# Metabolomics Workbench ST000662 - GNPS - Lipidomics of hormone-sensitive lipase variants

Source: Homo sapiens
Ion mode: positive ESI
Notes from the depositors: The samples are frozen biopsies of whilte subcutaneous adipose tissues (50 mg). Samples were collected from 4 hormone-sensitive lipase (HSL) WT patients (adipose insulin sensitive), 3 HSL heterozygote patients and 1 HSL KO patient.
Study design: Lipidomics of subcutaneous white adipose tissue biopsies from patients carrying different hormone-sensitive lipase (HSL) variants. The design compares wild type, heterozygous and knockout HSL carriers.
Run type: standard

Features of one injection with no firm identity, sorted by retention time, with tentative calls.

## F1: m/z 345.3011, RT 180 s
(57.0737,7.5) | (71.0871,5.1) C5H11+ | (81.0719,2.5) | (83.0876,2.7) | (85.1034,4.6) | (95.0872,6.0) | (109.1019,5.0) C8H13+ | (123.1182,2.1) | (137.1334,2.8) | (235.2415,3.8) | (253.2531,23.5) C17H33O+ (C3H8O3 lost) | (271.2635,7.8) C17H35O2+ (C3H6O2 lost) | (326.9657,24.8) | (327.2891,100.0) C20H39O3+ (H2O lost) | (327.9680,2.7) | (328.0839,3.2) | (345.2995,21.0) C20H41O4+ (precursor)
Assignment: Tentatively the lipid MG 17:0 (C20H40O4, [M+H]+). Confidence 0.61.

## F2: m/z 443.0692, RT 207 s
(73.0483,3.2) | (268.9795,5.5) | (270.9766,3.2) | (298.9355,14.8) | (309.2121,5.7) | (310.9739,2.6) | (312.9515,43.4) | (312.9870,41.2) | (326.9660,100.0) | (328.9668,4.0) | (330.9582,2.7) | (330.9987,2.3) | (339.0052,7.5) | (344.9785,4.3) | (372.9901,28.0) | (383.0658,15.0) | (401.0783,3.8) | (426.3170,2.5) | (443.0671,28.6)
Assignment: Likely inorganic or metal-containing ion. Confidence 0.80.

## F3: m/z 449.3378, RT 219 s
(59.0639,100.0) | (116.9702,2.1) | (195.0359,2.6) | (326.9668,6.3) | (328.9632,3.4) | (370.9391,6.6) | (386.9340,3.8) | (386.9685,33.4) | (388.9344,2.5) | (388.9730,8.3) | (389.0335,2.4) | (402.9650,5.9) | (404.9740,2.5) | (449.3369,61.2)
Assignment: Tentative composition C29H46NaO2+. This ion alone may not settle the call. Some main peaks are unassigned, so the spectrum may be mixed.

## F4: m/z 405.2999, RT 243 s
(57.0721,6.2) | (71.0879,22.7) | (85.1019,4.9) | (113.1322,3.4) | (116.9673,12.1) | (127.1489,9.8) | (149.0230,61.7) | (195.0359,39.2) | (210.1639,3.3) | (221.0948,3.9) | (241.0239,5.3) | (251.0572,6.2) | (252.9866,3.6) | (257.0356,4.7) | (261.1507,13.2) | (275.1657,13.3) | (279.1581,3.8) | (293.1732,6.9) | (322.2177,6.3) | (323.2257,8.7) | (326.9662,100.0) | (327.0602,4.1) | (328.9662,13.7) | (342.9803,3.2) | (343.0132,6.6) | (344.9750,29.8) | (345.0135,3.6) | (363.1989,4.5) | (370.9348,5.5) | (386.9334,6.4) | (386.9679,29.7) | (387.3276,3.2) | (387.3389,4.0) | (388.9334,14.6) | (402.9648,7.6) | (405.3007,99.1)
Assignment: Tentative composition C25H41O4+. A better scan would help confirm this. Some main peaks are unassigned, so the spectrum may be mixed.

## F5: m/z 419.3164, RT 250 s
(57.0738,11.8) | (71.0886,27.8) | (85.1031,16.8) | (121.0294,2.0) | (127.1492,19.8) C9H19+ | (149.0236,73.7) C8H5O3+ | (167.0339,4.4) C8H7O4+ | (275.1642,23.9) C17H23O3+ (C9H20O lost) | (293.1732,12.8) C17H25O4+ (C9H18 lost) | (314.9884,1.9) | (326.9661,5.9) | (328.9633,2.5) | (359.0347,1.8) | (400.9863,2.0) | (419.3161,100.0) C26H43O4+ (precursor)
Assignment: [M+H]+ of C26H42O4; probably Diisononyl phthalate, CC(C)CCCCCCOC(=O)c1ccccc1C(=O)OCCCCCCC(C)C or a near isomer. Confidence 0.88.
Structure candidates for C26H42O4 [M+H]+, most likely first: Diisononyl phthalate, CC(C)CCCCCCOC(=O)c1ccccc1C(=O)OCCCCCCC(C)C: 42%; Bis(3,5,5-trimethylhexyl) phthalate, CC(CCOC(=O)c1ccccc1C(=O)OCCC(C)CC(C)(C)C)CC(C)(C)C: 8%; none of these: 50%

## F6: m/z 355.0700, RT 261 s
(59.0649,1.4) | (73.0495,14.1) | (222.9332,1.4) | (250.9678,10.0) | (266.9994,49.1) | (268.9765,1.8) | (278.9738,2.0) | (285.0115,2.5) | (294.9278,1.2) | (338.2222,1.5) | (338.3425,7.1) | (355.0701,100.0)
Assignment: Likely siloxane background ion. Confidence 0.95.

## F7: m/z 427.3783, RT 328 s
(57.0730,3.0) | (69.0750,3.1) | (71.0887,2.2) | (121.1018,13.7) C9H13+ | (131.0860,2.0) | (139.1124,20.8) C9H15O+ | (185.1167,100.0) C10H17O3+ | (191.1082,4.0) | (203.1282,10.2) C10H19O4+ | (297.2424,12.7) C18H33O3+ (C8H18O lost) | (312.9872,2.7) | (315.2540,14.1) C18H35O4+ (C8H16 lost) | (427.3787,59.0) C26H51O4+ (precursor)
Assignment: Likely formula C26H50O4 ([M+H]+, ion C26H51O4+). Confidence 0.97.
Structure candidates for C26H50O4 [M+H]+, most likely first: bis (2ethylhexyl) sebacate, CCCCC(CC)COC(=O)CCCCCCCCC(=O)OCC(CC)CCCC: 7%; Dioctyl sebacate, CCCCCCCCOC(=O)CCCCCCCCC(=O)OCCCCCCCC: 6%; none of these: 87%

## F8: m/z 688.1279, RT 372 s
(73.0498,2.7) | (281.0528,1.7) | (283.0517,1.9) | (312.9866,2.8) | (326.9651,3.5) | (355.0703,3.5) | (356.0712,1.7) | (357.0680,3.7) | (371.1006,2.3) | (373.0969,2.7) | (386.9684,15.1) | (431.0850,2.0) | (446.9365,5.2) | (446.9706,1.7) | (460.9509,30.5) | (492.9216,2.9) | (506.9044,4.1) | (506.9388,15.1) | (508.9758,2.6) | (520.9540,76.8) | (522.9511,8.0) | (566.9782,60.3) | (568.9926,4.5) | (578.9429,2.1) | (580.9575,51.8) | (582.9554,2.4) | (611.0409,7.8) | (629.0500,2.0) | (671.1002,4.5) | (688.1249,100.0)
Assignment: Likely inorganic or metal-containing ion. Confidence 0.80.

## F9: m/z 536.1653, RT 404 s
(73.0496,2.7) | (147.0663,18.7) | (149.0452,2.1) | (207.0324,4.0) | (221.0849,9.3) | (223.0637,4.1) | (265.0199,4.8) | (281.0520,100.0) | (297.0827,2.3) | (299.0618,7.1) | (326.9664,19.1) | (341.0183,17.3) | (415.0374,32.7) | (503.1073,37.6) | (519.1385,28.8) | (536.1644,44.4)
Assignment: Likely siloxane background ion. Confidence 0.95.

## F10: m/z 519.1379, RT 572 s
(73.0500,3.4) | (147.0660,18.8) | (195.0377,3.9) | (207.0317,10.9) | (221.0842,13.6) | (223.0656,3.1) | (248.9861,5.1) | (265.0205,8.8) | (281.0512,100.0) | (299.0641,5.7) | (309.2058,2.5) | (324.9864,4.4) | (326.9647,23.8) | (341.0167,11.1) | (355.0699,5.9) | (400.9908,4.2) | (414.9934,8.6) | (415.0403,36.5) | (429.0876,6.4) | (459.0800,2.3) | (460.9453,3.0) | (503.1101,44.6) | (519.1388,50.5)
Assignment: Likely siloxane background ion. Confidence 0.95.

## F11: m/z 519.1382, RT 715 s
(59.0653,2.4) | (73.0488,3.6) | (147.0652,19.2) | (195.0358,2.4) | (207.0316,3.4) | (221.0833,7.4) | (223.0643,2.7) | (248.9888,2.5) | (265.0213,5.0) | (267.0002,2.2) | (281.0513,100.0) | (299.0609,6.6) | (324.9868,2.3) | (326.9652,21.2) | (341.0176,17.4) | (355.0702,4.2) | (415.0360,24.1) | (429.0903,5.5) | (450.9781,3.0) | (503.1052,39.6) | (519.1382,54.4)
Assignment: Likely siloxane background ion. Confidence 0.95.

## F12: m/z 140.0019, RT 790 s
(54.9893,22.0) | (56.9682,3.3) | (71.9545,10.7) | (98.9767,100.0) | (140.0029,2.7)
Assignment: Likely inorganic or metal-containing ion. Confidence 0.80.

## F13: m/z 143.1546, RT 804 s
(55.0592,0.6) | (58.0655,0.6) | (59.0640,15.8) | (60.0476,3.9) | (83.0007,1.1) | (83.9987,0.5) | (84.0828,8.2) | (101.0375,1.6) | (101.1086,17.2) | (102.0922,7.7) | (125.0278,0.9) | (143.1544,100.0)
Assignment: Mass differences fit C3H6 to 101.1086. Small ions: 101.1086 C5H13N2+. Formula: undetermined. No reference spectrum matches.

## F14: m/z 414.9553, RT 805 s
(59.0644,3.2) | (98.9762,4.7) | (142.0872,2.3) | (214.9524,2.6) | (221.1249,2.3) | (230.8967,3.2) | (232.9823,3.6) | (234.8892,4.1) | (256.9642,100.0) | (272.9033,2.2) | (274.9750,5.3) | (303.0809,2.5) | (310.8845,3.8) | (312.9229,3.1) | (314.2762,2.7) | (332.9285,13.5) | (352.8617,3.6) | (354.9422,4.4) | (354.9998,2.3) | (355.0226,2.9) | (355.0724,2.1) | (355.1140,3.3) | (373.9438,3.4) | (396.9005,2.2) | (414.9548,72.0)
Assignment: Likely inorganic or metal-containing ion. Confidence 0.80.

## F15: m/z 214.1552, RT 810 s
(59.0650,3.6) | (77.0405,3.2) | (84.0821,4.0) | (85.0421,12.4) | (98.9758,2.4) | (113.0354,50.7) C4H5N2O2+ (C6H15N lost) | (127.0868,23.3) C6H11N2O+ (C4H9NO lost) | (131.0828,5.2) C5H11N2O2+ (C5H9N lost) | (141.0020,3.1) | (154.9329,2.5) | (155.0813,43.1) C7H11N2O2+ (C3H9N lost) | (158.0279,2.9) | (172.1064,4.8) | (172.1445,4.6) C8H18N3O+ (C2H2O lost) | (172.9435,3.5) | (172.9847,3.5) | (173.1262,2.1) | (181.9720,4.7) | (197.1286,100.0) C10H17N2O2+ (NH3 lost) | (200.9821,2.7) | (214.1544,50.9) C10H20N3O2+ (precursor)
Assignment: Tentative composition C10H20N3O2+. Confidence 0.74.

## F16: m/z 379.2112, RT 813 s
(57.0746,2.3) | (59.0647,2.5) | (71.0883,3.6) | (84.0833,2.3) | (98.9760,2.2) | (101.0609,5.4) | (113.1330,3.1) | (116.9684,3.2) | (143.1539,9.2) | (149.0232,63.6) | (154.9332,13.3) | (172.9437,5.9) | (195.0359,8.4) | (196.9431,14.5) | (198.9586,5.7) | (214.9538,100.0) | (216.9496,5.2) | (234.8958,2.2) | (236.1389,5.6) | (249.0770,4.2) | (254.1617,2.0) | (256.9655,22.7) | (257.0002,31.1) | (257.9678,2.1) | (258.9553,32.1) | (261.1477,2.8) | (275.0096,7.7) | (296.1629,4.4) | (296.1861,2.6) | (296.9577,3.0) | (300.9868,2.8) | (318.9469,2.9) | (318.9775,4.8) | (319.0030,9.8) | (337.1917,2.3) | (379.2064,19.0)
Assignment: Small ions: 143.1539 C8H19N2+, 101.0609 C5H9O2+. Formula: undetermined. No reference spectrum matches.
